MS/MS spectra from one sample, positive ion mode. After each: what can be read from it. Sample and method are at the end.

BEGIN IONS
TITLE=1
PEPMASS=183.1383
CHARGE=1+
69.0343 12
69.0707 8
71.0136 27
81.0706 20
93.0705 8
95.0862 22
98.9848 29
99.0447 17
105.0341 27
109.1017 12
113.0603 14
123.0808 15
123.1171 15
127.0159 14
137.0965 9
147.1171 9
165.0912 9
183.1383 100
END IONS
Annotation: By mass alone: 137.0965 C9H13O+, 123.1171 C9H15+, 123.0808 C8H11O+, 113.0603 C6H9O2+, 109.1017 C8H13+, 99.0447 C5H7O2+, 95.0862 C7H11+, 93.0705 C7H9+, 81.0706 C6H9+, 71.0136 C3H3O2+, 69.0707 C5H9+, 69.0343 C4H5O+. Observed at 2607 s.

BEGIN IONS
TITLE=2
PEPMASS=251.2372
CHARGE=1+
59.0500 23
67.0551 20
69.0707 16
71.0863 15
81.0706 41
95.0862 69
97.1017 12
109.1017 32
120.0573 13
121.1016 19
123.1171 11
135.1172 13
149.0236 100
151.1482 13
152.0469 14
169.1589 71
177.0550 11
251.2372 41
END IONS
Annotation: By mass alone: 151.1482 C11H19+, 123.1171 C9H15+, 121.1016 C9H13+, 109.1017 C8H13+, 97.1017 C7H13+, 95.0862 C7H11+, 81.0706 C6H9+, 71.0863 C5H11+, 69.0707 C5H9+, 67.0551 C5H7+, 59.0500 C3H7O+. Observed at 2610 s.

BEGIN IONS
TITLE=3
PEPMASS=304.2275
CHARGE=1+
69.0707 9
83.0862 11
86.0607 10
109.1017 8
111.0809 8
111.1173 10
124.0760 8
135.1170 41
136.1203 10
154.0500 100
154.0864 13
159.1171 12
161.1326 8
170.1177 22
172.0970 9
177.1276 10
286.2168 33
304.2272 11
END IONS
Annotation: By mass alone: 161.1326 C12H17+, 159.1171 C12H15+, 124.0760 C7H10NO+, 111.1173 C8H15+, 111.0809 C7H11O+, 109.1017 C8H13+, 86.0607 C4H8NO+, 83.0862 C6H11+, 69.0707 C5H9+. Observed at 2610 s.

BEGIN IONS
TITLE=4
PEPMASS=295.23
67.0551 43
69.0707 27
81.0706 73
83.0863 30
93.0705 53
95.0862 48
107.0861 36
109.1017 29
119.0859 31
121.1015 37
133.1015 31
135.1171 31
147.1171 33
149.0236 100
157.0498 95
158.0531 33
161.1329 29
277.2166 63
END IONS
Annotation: By mass alone: 95.0862 C7H11+, 93.0705 C7H9+, 83.0863 C6H11+, 81.0706 C6H9+, 69.0707 C5H9+, 67.0551 C5H7+. Observed at 2610 s.

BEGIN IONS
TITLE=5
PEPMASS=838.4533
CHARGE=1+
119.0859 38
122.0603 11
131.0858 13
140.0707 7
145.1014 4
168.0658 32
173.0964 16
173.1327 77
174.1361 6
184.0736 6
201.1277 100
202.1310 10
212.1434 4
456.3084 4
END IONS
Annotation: By mass alone: 173.1327 C13H17+, 131.0858 C10H11+, 122.0603 C7H8NO+, 119.0859 C9H11+. Observed at 2611 s.

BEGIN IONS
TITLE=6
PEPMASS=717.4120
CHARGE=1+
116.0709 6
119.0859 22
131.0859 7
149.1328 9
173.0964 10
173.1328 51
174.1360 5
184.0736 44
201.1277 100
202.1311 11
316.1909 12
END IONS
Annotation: By mass alone: 173.1328 C13H17+, 131.0859 C10H11+, 119.0859 C9H11+, 116.0709 C5H10NO2+. Observed at 2611 s.

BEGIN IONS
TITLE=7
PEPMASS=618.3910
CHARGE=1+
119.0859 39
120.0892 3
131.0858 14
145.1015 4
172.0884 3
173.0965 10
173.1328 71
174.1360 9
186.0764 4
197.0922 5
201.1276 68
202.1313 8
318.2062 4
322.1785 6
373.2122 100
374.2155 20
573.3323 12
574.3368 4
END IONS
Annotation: By mass alone: 173.1328 C13H17+, 131.0858 C10H11+, 119.0859 C9H11+. Observed at 2612 s.

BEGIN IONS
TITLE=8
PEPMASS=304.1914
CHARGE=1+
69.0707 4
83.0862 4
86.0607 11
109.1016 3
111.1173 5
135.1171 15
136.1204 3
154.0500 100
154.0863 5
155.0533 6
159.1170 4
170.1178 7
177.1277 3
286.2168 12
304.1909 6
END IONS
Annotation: By mass alone: 86.0607 C4H8NO+. Observed at 2613 s.

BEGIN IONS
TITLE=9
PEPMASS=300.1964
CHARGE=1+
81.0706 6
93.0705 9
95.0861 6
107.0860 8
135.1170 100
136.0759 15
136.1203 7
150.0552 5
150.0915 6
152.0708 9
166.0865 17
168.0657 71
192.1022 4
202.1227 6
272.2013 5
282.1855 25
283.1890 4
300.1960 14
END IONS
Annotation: By mass alone: 107.0860 C8H11+, 95.0861 C7H11+, 93.0705 C7H9+, 81.0706 C6H9+. Observed at 2613 s.

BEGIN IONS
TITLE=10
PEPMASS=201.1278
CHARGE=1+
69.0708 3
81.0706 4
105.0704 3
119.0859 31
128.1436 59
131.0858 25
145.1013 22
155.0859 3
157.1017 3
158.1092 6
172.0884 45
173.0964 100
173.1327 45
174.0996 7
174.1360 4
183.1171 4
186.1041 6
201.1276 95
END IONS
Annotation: By mass alone: 173.1327 C13H17+, 145.1013 C11H13+, 131.0858 C10H11+, 128.1436 C8H18N+, 119.0859 C9H11+. Observed at 2614 s.

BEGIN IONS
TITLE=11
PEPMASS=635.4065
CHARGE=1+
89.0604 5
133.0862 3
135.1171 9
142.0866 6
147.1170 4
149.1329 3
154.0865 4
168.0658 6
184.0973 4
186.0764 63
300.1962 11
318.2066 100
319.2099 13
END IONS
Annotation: The ion at 318.2066 would be the monomer if this is a proton-bound dimer. By mass alone: 89.0604 C4H9O2+. Observed at 2616 s.

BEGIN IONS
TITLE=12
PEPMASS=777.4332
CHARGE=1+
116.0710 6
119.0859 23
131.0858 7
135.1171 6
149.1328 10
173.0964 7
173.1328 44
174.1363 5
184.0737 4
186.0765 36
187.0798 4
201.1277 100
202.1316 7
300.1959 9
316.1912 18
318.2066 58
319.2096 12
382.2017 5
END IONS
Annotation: By mass alone: 173.1328 C13H17+, 131.0858 C10H11+, 119.0859 C9H11+, 116.0710 C5H10NO2+. Observed at 2616 s.

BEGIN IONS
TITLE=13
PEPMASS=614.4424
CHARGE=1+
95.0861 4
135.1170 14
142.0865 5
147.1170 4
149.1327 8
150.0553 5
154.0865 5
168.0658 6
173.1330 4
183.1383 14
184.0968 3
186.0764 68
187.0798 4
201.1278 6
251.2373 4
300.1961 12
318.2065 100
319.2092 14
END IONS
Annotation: No confident match or formula. Observed at 2617 s.

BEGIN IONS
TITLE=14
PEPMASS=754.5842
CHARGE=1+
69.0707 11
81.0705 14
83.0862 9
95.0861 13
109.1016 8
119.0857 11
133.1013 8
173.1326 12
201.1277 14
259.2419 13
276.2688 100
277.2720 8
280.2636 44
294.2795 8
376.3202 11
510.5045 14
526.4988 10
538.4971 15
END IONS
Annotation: By mass alone: 173.1326 C13H17+, 133.1013 C10H13+, 119.0857 C9H11+, 109.1016 C8H13+, 95.0861 C7H11+, 83.0862 C6H11+, 81.0705 C6H9+, 69.0707 C5H9+. Observed at 2617 s.

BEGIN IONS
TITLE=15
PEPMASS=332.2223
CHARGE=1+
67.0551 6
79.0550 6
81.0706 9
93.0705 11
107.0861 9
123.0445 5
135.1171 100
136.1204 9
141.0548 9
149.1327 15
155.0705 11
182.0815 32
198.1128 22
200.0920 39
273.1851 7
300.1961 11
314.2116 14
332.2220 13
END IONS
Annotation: By mass alone: 123.0445 C7H7O2+, 107.0861 C8H11+, 93.0705 C7H9+, 81.0706 C6H9+, 79.0550 C6H7+, 67.0551 C5H7+. Observed at 2618 s.

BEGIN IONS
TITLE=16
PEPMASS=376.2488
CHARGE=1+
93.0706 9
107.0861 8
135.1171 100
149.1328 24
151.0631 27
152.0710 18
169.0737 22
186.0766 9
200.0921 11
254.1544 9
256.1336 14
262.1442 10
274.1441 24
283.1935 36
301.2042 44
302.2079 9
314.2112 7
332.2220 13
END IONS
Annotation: By mass alone: 152.0710 C8H10NO2+, 107.0861 C8H11+, 93.0706 C7H9+. Observed at 2618 s.

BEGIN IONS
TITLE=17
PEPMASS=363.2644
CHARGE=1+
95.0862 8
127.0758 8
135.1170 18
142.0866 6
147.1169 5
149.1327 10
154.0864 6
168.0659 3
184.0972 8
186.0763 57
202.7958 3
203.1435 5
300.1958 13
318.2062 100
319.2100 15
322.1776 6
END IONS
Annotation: By mass alone: 147.1169 C11H15+, 127.0758 C7H11O2+, 95.0862 C7H11+. Observed at 2618 s.

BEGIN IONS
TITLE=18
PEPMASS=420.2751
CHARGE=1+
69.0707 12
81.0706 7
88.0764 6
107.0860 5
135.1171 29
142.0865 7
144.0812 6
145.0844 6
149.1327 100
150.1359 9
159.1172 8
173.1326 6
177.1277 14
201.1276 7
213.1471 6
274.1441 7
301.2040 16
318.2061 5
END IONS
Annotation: By mass alone: 173.1326 C13H17+, 159.1172 C12H15+, 144.0812 C10H10N+, 107.0860 C8H11+, 88.0764 C4H10NO+, 81.0706 C6H9+, 69.0707 C5H9+. Observed at 2619 s.

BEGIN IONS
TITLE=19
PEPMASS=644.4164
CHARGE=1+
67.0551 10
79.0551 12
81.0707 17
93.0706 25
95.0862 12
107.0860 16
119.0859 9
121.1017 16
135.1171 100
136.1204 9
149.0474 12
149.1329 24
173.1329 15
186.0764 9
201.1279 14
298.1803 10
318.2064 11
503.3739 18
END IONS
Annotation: By mass alone: 173.1329 C13H17+, 121.1017 C9H13+, 119.0859 C9H11+, 107.0860 C8H11+, 95.0862 C7H11+, 93.0706 C7H9+, 81.0707 C6H9+, 79.0551 C6H7+, 67.0551 C5H7+. Observed at 2620 s.

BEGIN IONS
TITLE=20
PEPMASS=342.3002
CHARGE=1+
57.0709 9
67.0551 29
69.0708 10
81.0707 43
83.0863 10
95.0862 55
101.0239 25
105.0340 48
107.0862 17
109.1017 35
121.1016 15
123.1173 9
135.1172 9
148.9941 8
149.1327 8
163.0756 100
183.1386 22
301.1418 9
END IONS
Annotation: By mass alone: 123.1173 C9H15+, 121.1016 C9H13+, 109.1017 C8H13+, 107.0862 C8H11+, 101.0239 C4H5O3+, 95.0862 C7H11+, 83.0863 C6H11+, 81.0707 C6H9+, 69.0708 C5H9+, 67.0551 C5H7+. Observed at 2620 s.

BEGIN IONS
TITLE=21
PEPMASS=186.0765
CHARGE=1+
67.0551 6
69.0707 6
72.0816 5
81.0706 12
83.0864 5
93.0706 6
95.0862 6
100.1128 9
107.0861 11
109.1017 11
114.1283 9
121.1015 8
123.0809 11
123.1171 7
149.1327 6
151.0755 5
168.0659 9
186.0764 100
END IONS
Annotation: By mass alone: 123.0809 C8H11O+, 107.0861 C8H11+, 83.0864 C6H11+, 81.0706 C6H9+, 72.0816 C4H10N+, 69.0707 C5H9+, 67.0551 C5H7+. Observed at 2622 s.

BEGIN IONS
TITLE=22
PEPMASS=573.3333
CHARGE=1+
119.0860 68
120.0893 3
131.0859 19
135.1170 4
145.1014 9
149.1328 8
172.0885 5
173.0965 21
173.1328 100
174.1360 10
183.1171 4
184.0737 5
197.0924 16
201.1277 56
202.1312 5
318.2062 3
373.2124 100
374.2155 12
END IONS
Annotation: By mass alone: 173.1328 C13H17+, 145.1014 C11H13+, 131.0859 C10H11+, 119.0860 C9H11+. Observed at 2623 s.

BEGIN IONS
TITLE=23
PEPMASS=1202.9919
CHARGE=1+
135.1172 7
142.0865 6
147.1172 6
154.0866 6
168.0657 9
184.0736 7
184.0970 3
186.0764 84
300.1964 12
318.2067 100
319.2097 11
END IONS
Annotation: By mass alone: 147.1172 C11H15+. Observed at 2623 s.

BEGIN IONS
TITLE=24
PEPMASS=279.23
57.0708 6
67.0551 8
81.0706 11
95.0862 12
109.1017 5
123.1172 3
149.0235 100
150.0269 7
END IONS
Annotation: By mass alone: 67.0551 C5H7+, 57.0708 C4H9+. Observed at 2624 s.

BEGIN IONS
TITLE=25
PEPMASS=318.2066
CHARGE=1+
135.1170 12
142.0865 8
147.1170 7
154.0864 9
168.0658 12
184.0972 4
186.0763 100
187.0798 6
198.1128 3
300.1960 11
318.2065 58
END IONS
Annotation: By mass alone: 147.1170 C11H15+. Observed at 2628 s.

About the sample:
Organism or sample type: Aspergillus aculeatus
Instrument: Q Exactive
Project: FAC-MS A terreus
